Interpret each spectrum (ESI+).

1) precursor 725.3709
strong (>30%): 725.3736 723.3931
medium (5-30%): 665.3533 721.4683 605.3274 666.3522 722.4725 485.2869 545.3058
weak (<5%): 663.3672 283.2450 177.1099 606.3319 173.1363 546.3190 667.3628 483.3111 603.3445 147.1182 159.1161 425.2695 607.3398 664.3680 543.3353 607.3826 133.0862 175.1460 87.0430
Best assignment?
Ion formula probably C35H58NaO14+. A better scan would help confirm this. Eluted at 6.7 min.

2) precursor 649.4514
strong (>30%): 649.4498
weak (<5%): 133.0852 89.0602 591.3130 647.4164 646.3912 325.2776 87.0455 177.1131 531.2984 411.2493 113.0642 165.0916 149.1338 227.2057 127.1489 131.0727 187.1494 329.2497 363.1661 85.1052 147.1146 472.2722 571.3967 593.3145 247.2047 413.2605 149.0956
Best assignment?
Ion formula probably C32H66NaO11+. A better scan would help confirm this. Eluted at 6.7 min.

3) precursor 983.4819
strong (>30%): 983.4848 [C47H76NaO20+ precursor] 981.5051
medium (5-30%): 923.4670 [C47H71O18+ (loss of H5NaO2)] 743.4054 981.6302 683.3757 [C37H56NaO10+] 924.4662 623.3572 863.4479
weak (<5%): 803.4146 [C41H64NaO14+] 563.3333 [C33H48NaO6+] 741.4158 [C40H62NaO11+] 921.4794 [C46H74NaO17+ (loss of CH2O3)] 503.3120 979.5076 804.4157 [C39H64O17+•] 624.3639 [C35H53NaO8+•] 145.1045 980.4884 801.4352 [C42H66NaO13+] 684.3799 133.1033 864.4356 681.3982 131.0846 [C10H11+] 802.4442 922.4926 199.1461
What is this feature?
The ion is C47H76NaO20+. A better scan would help confirm this. Eluted at 6.7 min.

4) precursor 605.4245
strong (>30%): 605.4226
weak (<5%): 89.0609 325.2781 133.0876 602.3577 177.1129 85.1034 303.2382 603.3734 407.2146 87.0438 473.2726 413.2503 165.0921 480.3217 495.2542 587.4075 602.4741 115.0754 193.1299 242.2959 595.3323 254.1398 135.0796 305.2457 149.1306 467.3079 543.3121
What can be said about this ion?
Ion formula probably C30H62NaO10+. A better scan would help confirm this. Eluted at 6.7 min.

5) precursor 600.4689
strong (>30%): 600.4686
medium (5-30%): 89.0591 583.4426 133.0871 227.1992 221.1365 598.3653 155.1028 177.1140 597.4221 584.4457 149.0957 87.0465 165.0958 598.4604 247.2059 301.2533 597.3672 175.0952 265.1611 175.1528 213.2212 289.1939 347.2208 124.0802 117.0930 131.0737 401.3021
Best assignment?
The ion is C30H66NO10+. Eluted at 6.7 min.

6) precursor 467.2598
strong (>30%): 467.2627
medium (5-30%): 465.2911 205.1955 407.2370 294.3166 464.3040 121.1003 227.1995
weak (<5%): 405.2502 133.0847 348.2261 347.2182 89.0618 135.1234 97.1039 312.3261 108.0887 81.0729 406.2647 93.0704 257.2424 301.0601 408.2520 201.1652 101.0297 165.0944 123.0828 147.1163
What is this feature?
Ion formula probably C23H40NaO8+. A better scan would help confirm this. Eluted at 6.7 min.

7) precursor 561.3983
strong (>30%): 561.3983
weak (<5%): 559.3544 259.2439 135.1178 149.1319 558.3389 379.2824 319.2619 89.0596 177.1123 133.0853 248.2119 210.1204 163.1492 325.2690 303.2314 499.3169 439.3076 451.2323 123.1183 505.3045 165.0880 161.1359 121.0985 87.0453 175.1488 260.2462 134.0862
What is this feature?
Ion formula probably C28H58NaO9+. A better scan would help confirm this. Eluted at 6.7 min.

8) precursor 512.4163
strong (>30%): 512.4139 [C26H58NO8+ precursor] 495.3913 [C26H55O8+ (loss of NH3)] 89.0596 [C4H9O2+] 496.3904 133.0852
medium (5-30%): 85.1021 177.1116 241.2156 [C15H29O2+] 228.2021 327.2047 451.2417 121.0997 509.3034 121.0635 258.2491 359.2048 147.0829 207.1367 [C13H19O2+] 407.3297 219.0967 331.0992 189.1673 497.4005 171.0164 85.0261 162.1296 510.3646 415.1746
Best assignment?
Tentatively Dodecylheptaglycol, CCCCCCCCCCCCOCCOCCOCCOCCOCCOCCOCCO or a related isomer (C26H54O8, [M+NH4]+). Class: Organooxygen compounds. A better scan would help confirm this. Eluted at 6.7 min.
Ranked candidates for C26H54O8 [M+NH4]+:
Dodecylheptaglycol, CCCCCCCCCCCCOCCOCCOCCOCCOCCOCCOCCO (63%)
none of these (37%)

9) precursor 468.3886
strong (>30%): 451.3623 [C24H51O7+ (loss of NH3)] 133.0879 205.1974 89.0603 466.3267 468.3872 [C24H54NO7+ precursor] 407.2398
medium (5-30%): 231.2104 [C17H27+] 283.1742 [C12H27O7+] 257.2486 [C16H33O2+] 452.3714 347.2149 347.2655 121.1011 [C9H13+] 177.1137 408.2432 213.2182 295.3211 409.2954 465.2838 135.1157 [C10H15+] 149.1293 206.2002 155.0213 85.1017 [C6H13+] 271.2408 91.0566 232.2095
Identity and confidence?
Ion formula probably C24H54NO7+. A better scan would help confirm this. Eluted at 6.7 min.

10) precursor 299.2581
strong (>30%): 299.2588 [C18H35O3+ precursor] 141.1279 [C9H17O+]
medium (5-30%): 281.2478 [C18H33O2+ (loss of H2O)] 253.2524 [C17H33O+ (loss of CH2O2)] 263.2386 245.2278 83.0862 [C6H11+] 123.1160 [C9H15+] 111.1169 [C8H15+] 81.0706 [C6H9+] 97.1018 [C7H13+] 125.1342 95.0866 165.1261 109.1023 235.2410 [C17H31+ (loss of CH2O2 + H2O)]
weak (<5%): 139.1494 147.1188 179.1422 135.1188 254.2575 107.0870 149.1344 82.0743 193.1599 142.1302 179.1836 225.1831 [C14H25O2+ (loss of C4H10O)]
What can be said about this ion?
Likely formula C18H34O3 ([M+H]+, ion C18H35O3+). Eluted at 6.8 min.
Ranked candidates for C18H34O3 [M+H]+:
10-Oxooctadecanoic acid, CCCCCCCCC(=O)CCCCCCCCC(=O)O (26%)
FA 18:1+1O, CCCCCCCCC1OC1CCCCCCCC(=O)O (5%)
none of these (69%)

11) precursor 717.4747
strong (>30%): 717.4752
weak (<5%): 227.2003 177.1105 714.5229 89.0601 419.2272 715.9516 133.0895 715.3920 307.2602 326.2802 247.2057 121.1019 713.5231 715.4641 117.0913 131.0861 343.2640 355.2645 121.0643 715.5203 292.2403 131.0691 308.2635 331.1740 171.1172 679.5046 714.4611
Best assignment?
Ion formula probably C38H69O12+. A better scan would help confirm this. Eluted at 6.8 min.

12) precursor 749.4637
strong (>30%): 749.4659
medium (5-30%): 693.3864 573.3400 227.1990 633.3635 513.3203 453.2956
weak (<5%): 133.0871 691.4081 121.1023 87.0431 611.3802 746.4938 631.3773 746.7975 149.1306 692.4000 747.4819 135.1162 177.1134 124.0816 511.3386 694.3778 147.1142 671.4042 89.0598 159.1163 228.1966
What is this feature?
Ion formula probably C36H70NaO14+. This ion alone may not settle the call. Eluted at 6.8 min.

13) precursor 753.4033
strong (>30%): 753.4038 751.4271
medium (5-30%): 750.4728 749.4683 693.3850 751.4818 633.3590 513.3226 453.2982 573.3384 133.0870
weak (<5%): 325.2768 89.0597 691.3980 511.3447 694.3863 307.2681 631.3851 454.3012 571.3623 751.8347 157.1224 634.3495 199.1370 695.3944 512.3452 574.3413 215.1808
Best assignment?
Neutral losses: C6H12O6 to 573.3384. By mass alone: 157.1224 C9H17O2+, 89.0597 C4H9O2+. Formula: undetermined. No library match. Eluted at 6.8 min.

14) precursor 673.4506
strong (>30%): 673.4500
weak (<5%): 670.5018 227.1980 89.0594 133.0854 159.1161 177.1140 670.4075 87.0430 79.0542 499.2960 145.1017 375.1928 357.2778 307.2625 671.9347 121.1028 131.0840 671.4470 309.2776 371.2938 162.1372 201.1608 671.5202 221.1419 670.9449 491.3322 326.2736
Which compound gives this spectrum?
Ion formula probably C36H65O11+. A better scan would help confirm this. Eluted at 6.8 min.

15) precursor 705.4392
strong (>30%): 705.4404 [C34H66NaO13+ precursor]
medium (5-30%): 227.2007 [C14H27O2+] 133.0860 89.0603 [C4H9O2+]
weak (<5%): 177.1109 702.4915 87.0437 [C4H7O2+] 228.2008 117.0904 [C6H13O2+] 703.4368 255.2330 [C16H31O2+] 701.4767 247.2079 702.4394 199.1306 [C9H20NaO3+] 219.1162 [C17H15+] 155.1003 283.2530 102.0702 291.2227 309.1967 343.2973 702.4079 135.1115 235.8111 285.2875 188.1061 300.8429
Best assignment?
Likely formula C34H66O13 ([M+Na]+, ion C34H66NaO13+). A better scan would help confirm this. Eluted at 6.8 min.
Ranked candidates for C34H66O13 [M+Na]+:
CCCCCCCCCCCCCC(=O)OCCOCCOCCOCCOCCOCCOCCOCCOCCOCC(=O)O (in silico) (17%)
none of these (83%)

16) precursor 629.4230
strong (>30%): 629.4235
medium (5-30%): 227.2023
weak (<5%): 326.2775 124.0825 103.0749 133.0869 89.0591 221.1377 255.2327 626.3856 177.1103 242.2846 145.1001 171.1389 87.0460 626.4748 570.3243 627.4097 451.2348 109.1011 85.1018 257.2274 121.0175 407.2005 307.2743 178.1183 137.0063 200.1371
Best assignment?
Ion formula probably C34H61O10+. A better scan would help confirm this. Eluted at 6.8 min.

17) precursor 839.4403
strong (>30%): 839.4412 [C41H68NaO16+ precursor]
medium (5-30%): 837.4575 779.4158 [C39H64NaO14+ (loss of C2H4O2)] 719.3962 659.3812 [C30H59O15+] 780.4269 539.3368 227.2011 [C14H27O2+] 479.3152 [C29H44NaO4+]
weak (<5%): 777.4411 [C40H66NaO13+ (loss of CH2O3)] 599.3488 201.1103 [C8H18NaO4+] 660.3879 133.0863 173.1321 [C13H17+] 600.3569 836.4536 291.2328 [C19H31O2+] 540.3424 247.2048 [C17H27O+] 657.3947 89.0600 [C4H9O2+] 597.3751 [C34H54NaO7+] 720.4005 835.5032 717.4073 [C36H61O14+] 836.5651 185.1289
What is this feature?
Ion formula probably C41H68NaO16+. A better scan would help confirm this. Eluted at 6.9 min.

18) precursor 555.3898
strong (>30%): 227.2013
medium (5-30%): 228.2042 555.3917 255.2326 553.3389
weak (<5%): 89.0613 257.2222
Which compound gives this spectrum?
Candidate ion formulas, none certain: C32H51N4O4+ (64% of fragment height). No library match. Eluted at 6.9 min.

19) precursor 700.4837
strong (>30%): 227.2011 [C14H27O2+] 700.4849 [C34H70NO13+ precursor] 697.3785
medium (5-30%): 133.0861 698.3774 87.0438 [C4H7O2+] 89.0611 177.1130 577.3440 341.2859 228.2055 637.3626 461.3273 697.4489 697.9227 641.3976 146.0985 144.0783 283.1770 117.0908 [C6H13O2+]
weak (<5%): 88.0473 401.3045 457.2948 221.1388 [C10H21O5+] 255.2382 696.7609 195.1225 [C8H19O5+]
What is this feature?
Tentatively CCCCCCCCCCCC(=O)OCCOCCOCCOCCOCCOCCOCCOCCOCCOCCOC(C)=O or a related isomer (C34H66O13, [M+NH4]+). A better scan would help confirm this. Eluted at 6.9 min.
Ranked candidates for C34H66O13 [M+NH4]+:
CCCCCCCCCCCC(=O)OCCOCCOCCOCCOCCOCCOCCOCCOCCOCCOC(C)=O (64%)
CCCCCCCCCCCC(=O)OCCOCCOCCOCCOCCOCCOCCOCCOCCOCCC(=O)OC (3%)
none of these (33%)

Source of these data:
Species: Homo sapiens
MS platform: maXis impact HD
Run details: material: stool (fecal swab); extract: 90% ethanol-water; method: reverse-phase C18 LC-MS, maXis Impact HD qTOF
Project: American Gut Phase 1 - Metabolomics
Keywords: human, stool, fecal, metabolome
